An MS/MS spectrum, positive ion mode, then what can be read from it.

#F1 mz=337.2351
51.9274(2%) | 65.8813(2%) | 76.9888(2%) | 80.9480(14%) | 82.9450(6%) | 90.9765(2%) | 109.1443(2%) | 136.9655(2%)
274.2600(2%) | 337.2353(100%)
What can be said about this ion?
Ion formula C18H34NaO4+; adduct and structure open. This ion alone may not settle the call. RT = 4.6 min

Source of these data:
Organism or sample type: Mus musculus
Instrument: Q Exactive
Study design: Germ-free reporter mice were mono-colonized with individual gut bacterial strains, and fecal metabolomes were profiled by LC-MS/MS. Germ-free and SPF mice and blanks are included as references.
This injection: treatment: mono-colonized with Akkermansia muciniphila; material: feces
Project: Mono-Colonized GF Reporter Mice
